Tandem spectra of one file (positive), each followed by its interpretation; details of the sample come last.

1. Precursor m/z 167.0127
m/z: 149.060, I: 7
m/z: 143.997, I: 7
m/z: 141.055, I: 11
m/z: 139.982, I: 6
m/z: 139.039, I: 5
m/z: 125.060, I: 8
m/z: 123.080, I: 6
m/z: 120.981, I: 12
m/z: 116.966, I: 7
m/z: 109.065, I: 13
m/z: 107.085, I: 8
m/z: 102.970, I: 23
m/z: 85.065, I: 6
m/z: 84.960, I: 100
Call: Reads as inorganic or metal-containing ion. This scan alone may not settle the call. RT 60 s.

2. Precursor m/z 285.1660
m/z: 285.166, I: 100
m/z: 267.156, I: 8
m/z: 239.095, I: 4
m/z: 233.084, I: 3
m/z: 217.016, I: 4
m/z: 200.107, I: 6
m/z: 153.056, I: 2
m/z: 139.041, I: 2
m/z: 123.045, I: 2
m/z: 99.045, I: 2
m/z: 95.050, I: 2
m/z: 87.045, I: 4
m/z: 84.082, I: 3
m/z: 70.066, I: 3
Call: Losses from the precursor: H2O to 267.156. Low-mass fragments fit 123.045 C7H7O2+, 95.050 C6H7O+, 87.045 C4H7O2+, 84.082 C5H10N+, 70.066 C4H8N+. No confident formula. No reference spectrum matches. RT 61 s.

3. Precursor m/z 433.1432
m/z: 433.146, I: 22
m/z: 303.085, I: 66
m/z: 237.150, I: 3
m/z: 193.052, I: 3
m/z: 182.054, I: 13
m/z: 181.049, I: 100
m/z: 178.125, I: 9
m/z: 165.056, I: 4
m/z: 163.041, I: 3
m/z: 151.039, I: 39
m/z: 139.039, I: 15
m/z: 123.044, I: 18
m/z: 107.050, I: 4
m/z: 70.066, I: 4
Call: Ranked ion formulas (unconfirmed): C21H25N2O6S+ 0.18. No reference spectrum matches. RT 60 s.

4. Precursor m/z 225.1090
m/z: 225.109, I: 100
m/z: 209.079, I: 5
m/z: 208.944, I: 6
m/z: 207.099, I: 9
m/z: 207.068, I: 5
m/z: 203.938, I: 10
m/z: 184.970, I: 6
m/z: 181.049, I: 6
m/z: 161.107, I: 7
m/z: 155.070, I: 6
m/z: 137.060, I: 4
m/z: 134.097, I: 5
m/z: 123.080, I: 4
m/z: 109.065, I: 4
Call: Tentative composition C10H18NaO4+. This scan alone may not settle the call. RT 61 s.

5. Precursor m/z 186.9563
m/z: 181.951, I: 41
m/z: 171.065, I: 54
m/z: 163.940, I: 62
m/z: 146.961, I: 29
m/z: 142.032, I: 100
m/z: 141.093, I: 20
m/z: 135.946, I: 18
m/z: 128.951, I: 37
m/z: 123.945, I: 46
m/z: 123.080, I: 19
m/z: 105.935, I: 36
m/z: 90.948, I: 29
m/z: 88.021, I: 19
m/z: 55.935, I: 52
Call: Reads as inorganic or metal-containing ion. RT 52 s.

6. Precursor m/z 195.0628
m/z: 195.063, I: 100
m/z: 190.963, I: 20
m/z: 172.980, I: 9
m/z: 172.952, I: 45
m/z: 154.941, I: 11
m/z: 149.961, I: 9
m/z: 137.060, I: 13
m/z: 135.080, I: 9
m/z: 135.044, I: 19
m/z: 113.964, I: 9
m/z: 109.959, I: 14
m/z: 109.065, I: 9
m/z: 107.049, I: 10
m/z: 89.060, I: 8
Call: Composition C8H12NaO4+; not identified further. This ion alone may not settle the call. RT 61 s.

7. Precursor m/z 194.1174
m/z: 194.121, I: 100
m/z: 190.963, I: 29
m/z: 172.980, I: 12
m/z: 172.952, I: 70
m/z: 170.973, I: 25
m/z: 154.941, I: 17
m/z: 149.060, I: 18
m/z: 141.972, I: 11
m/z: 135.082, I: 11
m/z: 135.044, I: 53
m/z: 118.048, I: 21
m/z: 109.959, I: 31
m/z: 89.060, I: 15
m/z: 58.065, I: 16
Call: Losses from the precursor: C2H7N to 149.060, C3H9N to 135.044. Low-mass fragments fit 89.060 C4H9O2+, 58.065 C3H8N+. No confident formula. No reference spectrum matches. RT 52 s.

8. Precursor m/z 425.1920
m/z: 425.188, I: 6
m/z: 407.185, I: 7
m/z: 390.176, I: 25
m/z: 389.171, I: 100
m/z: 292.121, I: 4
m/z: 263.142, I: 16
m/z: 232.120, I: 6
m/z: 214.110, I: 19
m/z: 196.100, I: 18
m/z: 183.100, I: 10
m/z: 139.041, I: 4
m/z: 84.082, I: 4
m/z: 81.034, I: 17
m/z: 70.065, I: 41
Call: Losses from the precursor: 2 H2O to 389.171. Low-mass fragments fit 81.034 C5H5O+, 70.065 C4H8N+. Ranked ion formulas (unconfirmed): C20H29N2O8+ 0.16. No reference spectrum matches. RT 54 s.

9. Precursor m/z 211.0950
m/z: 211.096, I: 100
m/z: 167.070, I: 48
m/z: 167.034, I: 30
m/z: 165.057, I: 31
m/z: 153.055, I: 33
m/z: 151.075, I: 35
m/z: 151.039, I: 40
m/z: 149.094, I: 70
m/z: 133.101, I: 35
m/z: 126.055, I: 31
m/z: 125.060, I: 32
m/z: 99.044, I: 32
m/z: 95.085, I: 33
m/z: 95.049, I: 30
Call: Tentative composition C11H15O4+. RT 61 s.
Peak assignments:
211.096 precursor
167.070 C9H11O3+ (C2H4O lost)
167.034 C8H7O4+ (C3H8 lost)
153.055 C8H9O3+ (C3H6O lost)
151.075 C9H11O2+ (C2H4O2 lost)
151.039 C8H7O3+ (C3H8O lost)
133.101 C10H13+ (CH2O4 lost)
125.060 C7H9O2+ (C4H6O2 lost)
99.044 C5H7O2+
95.085 C7H11+
95.049 C6H7O+

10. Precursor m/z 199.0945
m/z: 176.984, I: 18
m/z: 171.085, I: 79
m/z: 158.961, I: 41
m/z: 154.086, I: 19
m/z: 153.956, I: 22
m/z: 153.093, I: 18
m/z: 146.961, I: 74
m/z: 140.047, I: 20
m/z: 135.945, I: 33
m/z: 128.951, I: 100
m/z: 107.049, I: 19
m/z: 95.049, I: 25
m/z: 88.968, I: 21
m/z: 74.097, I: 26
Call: Composition C10H15O4+; not identified further. This scan alone may not settle the call. Some main peaks are unassigned, so the spectrum may be mixed. RT 52 s.

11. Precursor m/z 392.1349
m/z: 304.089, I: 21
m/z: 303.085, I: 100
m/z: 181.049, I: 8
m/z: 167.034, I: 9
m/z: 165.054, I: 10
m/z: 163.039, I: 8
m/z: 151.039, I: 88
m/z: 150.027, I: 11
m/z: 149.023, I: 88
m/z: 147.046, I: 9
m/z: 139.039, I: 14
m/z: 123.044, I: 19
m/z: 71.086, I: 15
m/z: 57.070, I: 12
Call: Ion C19H22NO8+, likely [M+NH4]+ of C19H18O8; structure open. RT 60 s.
Peak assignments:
303.085 C16H15O6+ (C3H7NO2 lost)
181.049 C9H9O4+
167.034 C8H7O4+
165.054 C9H9O3+
163.039 C9H7O3+
151.039 C8H7O3+
149.023 C8H5O3+
139.039 C7H7O3+
123.044 C7H7O2+
71.086 C5H11+
57.070 C4H9+

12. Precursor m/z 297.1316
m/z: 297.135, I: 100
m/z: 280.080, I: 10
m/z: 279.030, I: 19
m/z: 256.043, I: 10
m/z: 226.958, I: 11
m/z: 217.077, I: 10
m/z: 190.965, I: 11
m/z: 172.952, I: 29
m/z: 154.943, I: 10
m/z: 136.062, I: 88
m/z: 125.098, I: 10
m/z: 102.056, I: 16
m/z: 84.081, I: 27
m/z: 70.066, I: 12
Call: Low-mass fragments fit 102.056 C4H8NO2+, 84.081 C5H10N+, 70.066 C4H8N+. No confident formula. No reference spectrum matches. RT 48 s.

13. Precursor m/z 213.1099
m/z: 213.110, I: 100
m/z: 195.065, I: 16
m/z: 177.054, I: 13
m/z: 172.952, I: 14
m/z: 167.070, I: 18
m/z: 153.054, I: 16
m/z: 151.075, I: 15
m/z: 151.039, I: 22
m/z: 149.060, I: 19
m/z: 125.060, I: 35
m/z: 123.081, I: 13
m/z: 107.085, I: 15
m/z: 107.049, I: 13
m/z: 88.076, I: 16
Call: Low-mass fragments fit 88.076 C4H10NO+. No confident formula. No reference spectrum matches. RT 52 s.

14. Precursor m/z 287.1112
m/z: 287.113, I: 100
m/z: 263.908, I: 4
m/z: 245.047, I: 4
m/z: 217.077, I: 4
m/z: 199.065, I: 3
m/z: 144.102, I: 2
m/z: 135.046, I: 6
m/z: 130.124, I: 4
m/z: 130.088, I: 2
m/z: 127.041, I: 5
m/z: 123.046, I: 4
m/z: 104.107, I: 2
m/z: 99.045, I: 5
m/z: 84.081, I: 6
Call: Low-mass fragments fit 104.107 C5H14NO+, 99.045 C5H7O2+, 84.081 C5H10N+. No confident formula. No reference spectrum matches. RT 54 s.

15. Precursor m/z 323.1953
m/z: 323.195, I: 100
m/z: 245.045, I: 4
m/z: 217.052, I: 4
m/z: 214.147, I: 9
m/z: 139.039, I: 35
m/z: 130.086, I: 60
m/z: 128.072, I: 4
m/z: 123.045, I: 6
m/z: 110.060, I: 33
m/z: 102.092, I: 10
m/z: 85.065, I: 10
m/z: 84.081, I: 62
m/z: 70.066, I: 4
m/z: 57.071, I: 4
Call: Tentative composition C17H27N2O4+. RT 63 s.
Peak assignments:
323.195 precursor
139.039 C7H7O3+
130.086 C6H12NO2+
123.045 C7H7O2+
110.060 C6H8NO+
102.092 C5H12NO+
85.065 C5H9O+
84.081 C5H10N+
70.066 C4H8N+
57.071 C4H9+

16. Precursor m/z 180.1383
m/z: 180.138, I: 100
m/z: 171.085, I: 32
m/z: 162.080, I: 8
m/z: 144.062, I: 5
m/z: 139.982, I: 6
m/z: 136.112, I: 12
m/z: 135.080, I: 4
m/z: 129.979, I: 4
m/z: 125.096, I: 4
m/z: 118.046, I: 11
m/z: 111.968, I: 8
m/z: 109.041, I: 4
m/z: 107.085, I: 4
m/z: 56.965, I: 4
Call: Tentative composition C11H18NO+. RT 53 s.

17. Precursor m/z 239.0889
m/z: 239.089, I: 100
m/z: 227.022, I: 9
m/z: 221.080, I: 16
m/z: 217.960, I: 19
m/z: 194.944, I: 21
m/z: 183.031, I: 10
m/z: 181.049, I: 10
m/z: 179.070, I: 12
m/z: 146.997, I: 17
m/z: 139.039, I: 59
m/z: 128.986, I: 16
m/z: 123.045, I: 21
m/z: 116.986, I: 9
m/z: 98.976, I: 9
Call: Losses from the precursor: H2O to 221.080. No confident formula. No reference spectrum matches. RT 62 s.

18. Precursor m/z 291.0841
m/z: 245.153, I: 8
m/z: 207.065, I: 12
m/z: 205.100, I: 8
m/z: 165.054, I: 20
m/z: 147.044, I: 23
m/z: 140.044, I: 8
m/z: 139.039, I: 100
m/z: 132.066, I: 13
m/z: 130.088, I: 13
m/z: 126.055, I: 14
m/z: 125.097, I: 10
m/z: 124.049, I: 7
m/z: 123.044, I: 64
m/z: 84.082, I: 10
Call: [M+H]+ of C15H14O6, probably epicatechin, Oc1cc(O)c2c(c1)OC(c1ccc(O)c(O)c1)C(O)C2. RT 50 s.
Candidates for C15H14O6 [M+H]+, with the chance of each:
epicatechin, Oc1cc(O)c2c(c1)OC(c1ccc(O)c(O)c1)C(O)C2 (0.79)
other (0.21)
Peak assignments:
207.065 C11H11O4+ (C4H4O2 lost)
165.054 C9H9O3+
147.044 C9H7O2+
139.039 C7H7O3+
123.044 C7H7O2+

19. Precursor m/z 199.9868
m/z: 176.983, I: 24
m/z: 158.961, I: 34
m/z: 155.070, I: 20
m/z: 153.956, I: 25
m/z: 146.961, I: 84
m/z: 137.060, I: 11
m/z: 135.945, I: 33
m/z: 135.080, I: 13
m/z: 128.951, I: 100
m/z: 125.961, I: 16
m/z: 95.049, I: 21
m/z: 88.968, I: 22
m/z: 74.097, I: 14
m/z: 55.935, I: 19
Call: Reads as inorganic or metal-containing ion. RT 57 s.

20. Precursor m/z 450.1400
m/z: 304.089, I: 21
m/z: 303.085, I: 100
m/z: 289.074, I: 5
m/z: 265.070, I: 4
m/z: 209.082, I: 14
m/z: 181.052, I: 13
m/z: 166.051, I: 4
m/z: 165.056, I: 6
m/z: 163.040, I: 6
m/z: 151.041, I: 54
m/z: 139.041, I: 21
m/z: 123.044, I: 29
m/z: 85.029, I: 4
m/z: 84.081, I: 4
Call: Tentative composition C21H24NO10+. RT 59 s.
Candidates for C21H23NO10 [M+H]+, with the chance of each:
O=C(O)CCC(NCc1c(O)cc(O)c2c1OC(c1ccc(O)c(O)c1)C(O)C2)C(=O)O (in silico) (0.14)
other (0.86)
Peak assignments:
303.085 C16H15O6+
265.070 C13H13O6+
209.082 C11H13O4+
166.051 C8H8NO3+
123.044 C7H7O2+
85.029 C4H5O2+

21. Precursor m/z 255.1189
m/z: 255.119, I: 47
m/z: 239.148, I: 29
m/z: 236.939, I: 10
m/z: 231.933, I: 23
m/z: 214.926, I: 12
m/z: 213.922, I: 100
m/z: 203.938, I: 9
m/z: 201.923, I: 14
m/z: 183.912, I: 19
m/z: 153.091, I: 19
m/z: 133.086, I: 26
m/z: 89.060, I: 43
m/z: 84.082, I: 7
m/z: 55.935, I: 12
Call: Low-mass fragments fit 89.060 C4H9O2+, 84.082 C5H10N+. No confident formula. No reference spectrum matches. RT 53 s.

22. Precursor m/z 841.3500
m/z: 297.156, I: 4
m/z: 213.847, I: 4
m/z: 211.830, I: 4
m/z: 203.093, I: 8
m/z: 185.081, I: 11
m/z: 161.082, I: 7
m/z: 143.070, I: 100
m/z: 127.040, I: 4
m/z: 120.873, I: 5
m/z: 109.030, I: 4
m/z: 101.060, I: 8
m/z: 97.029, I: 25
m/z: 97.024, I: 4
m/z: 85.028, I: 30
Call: Low-mass fragments fit 97.029 C5H5O2+, 85.028 C4H5O2+. No confident formula. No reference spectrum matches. RT 51 s.

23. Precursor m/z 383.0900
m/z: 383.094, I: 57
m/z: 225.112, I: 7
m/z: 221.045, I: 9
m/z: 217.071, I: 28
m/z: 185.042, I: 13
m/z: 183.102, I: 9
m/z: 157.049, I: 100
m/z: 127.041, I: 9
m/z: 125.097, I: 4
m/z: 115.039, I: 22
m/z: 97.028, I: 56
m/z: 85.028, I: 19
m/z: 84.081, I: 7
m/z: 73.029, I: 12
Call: Low-mass fragments fit 115.039 C5H7O3+, 85.028 C4H5O2+, 84.081 C5H10N+, 73.029 C3H5O2+. Ranked ion formulas (unconfirmed): C16H19N2O7S+ 0.36. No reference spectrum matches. RT 51 s.

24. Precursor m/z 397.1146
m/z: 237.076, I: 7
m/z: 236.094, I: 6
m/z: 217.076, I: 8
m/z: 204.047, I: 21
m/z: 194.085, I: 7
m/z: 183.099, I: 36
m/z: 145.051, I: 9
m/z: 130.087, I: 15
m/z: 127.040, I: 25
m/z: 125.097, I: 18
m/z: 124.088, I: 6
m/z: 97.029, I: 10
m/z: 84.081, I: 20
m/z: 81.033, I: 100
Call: Low-mass fragments fit 130.087 C6H12NO2+, 84.081 C5H10N+. No confident formula. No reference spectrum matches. RT 52 s.

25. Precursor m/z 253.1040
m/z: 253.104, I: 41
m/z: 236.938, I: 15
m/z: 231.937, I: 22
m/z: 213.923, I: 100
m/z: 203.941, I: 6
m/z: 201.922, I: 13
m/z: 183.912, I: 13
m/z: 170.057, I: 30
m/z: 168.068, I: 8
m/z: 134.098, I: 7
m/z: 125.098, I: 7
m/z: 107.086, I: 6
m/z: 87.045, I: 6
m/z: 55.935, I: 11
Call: Tentative composition C11H18NaO5+. This spectrum alone may not be enough to confirm it. Some main peaks are unassigned, so the spectrum may be mixed. RT 48 s.

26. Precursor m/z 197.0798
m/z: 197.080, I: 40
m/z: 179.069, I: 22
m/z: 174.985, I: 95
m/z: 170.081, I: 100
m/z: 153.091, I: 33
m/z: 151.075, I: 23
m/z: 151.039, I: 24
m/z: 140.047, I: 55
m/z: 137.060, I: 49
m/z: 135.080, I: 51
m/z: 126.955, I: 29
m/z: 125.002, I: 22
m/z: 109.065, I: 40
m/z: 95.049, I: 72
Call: Losses from the precursor: CO2 to 153.091, CH2O2 to 151.075, C2H6O to 151.039, C2H4O2 to 137.060. No confident formula. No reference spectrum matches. RT 58 s.

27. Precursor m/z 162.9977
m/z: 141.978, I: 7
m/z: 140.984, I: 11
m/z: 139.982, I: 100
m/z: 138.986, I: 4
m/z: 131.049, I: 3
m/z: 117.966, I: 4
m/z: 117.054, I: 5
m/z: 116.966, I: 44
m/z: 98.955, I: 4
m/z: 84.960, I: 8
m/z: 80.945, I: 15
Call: Reads as inorganic or metal-containing ion. RT 55 s.

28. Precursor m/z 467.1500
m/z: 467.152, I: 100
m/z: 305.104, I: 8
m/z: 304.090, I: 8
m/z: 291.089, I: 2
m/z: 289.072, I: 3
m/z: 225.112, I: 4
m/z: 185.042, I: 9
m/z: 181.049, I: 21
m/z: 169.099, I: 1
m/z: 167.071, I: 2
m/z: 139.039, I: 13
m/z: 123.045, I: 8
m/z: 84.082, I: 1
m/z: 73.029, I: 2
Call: Ion C20H28NaO11+, likely [M+Na]+ of C20H28O11; structure open. This ion alone may not settle the call. RT 63 s.
Peak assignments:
467.152 precursor
305.104 C16H17O6+
225.112 C12H17O4+
185.042 C6H10NaO5+
181.049 C9H9O4+
167.071 C9H11O3+
139.039 C7H7O3+
73.029 C3H5O2+

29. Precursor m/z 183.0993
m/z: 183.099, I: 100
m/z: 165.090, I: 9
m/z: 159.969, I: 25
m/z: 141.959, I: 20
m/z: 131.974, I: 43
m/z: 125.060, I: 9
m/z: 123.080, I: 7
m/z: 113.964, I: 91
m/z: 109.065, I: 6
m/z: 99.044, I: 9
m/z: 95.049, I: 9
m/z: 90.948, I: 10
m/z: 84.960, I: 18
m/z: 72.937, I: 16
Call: Reads as inorganic or metal-containing ion. This scan alone may not settle the call. RT 58 s.

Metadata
Organism or sample type: Homo sapiens
Mass spectrometer: Q Exactive
Preparation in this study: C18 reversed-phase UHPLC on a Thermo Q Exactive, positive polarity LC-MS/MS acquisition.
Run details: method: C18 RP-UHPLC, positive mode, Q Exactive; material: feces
Study: ONR HumanStudy
Repository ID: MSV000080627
